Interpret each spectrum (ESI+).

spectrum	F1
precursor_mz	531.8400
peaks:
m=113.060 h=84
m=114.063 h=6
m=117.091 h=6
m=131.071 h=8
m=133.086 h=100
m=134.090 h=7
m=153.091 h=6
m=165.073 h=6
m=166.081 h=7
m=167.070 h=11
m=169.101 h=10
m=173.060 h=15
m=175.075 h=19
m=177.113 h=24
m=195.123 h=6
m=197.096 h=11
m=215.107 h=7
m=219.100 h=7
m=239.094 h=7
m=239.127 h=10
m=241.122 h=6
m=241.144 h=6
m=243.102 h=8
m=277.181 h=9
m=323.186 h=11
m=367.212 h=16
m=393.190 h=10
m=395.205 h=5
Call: By mass alone: 131.071 C6H11O3+, 117.091 C6H13O2+, 113.060 C6H9O2+. Formula: undetermined. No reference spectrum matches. Retention time: 12.0 min.

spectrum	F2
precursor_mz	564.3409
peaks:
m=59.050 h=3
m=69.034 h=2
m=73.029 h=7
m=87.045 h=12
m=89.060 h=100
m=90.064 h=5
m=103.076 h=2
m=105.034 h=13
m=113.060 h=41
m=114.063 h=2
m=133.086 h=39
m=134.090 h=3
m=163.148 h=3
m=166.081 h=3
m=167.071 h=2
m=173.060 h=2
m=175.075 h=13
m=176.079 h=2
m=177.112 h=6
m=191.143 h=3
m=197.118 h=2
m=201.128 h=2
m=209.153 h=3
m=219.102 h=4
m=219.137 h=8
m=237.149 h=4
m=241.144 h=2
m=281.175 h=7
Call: By mass alone: 113.060 C6H9O2+, 89.060 C4H9O2+, 87.045 C4H7O2+, 73.029 C3H5O2+. Commonly read as 89.060 (polyethylene glycol unit), though other structures fit. Formula: undetermined. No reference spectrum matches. Retention time: 12.0 min.

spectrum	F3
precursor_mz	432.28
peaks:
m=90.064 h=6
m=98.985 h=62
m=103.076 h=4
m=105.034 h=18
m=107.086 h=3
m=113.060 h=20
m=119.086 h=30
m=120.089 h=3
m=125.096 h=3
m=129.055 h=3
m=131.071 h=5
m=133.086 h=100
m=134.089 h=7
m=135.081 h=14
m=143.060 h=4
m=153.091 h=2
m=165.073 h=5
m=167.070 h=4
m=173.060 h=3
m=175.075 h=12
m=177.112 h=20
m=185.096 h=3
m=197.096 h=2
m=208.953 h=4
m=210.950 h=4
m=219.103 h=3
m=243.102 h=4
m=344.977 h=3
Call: By mass alone: 131.071 C6H11O3+, 119.086 C9H11+, 113.060 C6H9O2+. Formula: undetermined. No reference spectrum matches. Retention time: 12.0 min.

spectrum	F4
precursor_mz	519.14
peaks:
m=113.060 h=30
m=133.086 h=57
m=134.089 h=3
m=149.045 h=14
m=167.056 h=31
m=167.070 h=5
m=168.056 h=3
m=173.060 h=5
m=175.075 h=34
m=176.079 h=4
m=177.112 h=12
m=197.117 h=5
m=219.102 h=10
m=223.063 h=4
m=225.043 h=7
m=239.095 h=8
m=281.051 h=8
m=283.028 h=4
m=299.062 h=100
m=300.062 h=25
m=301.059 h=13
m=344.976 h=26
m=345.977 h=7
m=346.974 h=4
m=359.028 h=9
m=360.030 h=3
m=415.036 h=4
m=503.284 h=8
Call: By mass alone: 149.045 C5H9O5+, 113.060 C6H9O2+. Formula: undetermined. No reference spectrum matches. Retention time: 12.0 min.

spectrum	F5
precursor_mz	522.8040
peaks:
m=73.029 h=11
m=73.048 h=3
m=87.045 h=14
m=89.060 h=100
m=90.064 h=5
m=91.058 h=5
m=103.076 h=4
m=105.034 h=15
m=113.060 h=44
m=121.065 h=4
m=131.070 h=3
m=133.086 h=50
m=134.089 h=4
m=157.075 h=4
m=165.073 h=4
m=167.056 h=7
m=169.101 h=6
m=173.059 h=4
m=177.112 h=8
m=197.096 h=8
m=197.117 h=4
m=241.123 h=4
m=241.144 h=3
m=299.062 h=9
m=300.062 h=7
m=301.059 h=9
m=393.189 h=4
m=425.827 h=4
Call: By mass alone: 113.060 C6H9O2+, 89.060 C4H9O2+, 87.045 C4H7O2+, 73.029 C3H5O2+. Commonly read as 89.060 (polyethylene glycol unit), though other structures fit. Formula: undetermined. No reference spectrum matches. Retention time: 12.1 min.

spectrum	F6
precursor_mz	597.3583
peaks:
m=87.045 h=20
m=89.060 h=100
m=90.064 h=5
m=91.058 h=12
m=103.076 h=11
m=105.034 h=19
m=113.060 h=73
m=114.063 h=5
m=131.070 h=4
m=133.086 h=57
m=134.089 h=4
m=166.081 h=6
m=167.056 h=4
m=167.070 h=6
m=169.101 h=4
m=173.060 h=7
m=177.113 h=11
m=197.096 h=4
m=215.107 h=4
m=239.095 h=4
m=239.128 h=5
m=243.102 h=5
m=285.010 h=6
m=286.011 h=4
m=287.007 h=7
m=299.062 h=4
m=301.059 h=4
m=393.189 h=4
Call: By mass alone: 113.060 C6H9O2+, 103.076 C5H11O2+, 89.060 C4H9O2+, 87.045 C4H7O2+. Commonly read as 89.060 (polyethylene glycol unit), though other structures fit. Formula: undetermined. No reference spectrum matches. Retention time: 12.1 min.

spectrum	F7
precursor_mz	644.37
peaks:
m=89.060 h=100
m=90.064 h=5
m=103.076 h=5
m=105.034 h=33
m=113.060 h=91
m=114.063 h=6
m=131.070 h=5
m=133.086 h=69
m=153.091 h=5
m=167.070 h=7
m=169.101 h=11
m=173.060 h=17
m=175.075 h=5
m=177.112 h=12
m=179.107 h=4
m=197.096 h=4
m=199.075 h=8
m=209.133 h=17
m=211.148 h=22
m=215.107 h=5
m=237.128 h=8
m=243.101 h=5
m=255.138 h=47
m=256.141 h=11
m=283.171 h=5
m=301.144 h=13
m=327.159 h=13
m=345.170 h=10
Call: By mass alone: 113.060 C6H9O2+, 103.076 C5H11O2+, 89.060 C4H9O2+. Commonly read as 89.060 (polyethylene glycol unit), though other structures fit. Formula: undetermined. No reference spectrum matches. Retention time: 12.1 min.

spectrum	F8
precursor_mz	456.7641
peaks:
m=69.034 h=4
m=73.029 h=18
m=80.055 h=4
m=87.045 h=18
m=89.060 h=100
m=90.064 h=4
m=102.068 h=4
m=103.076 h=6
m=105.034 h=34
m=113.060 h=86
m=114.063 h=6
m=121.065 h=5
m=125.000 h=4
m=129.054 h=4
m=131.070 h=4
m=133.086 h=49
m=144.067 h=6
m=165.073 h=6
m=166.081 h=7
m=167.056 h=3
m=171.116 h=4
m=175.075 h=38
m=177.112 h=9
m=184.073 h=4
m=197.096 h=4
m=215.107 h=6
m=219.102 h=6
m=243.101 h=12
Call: By mass alone: 121.065 C8H9O+, 113.060 C6H9O2+, 103.076 C5H11O2+, 89.060 C4H9O2+, 87.045 C4H7O2+, 73.029 C3H5O2+. Commonly read as 89.060 (polyethylene glycol unit), though other structures fit. Formula: undetermined. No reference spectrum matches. Retention time: 12.1 min.

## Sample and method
Organism: Theonella swinhoei
Instrument: Q Exactive
Material: whole sponge
Strain: yellow chemotype
Data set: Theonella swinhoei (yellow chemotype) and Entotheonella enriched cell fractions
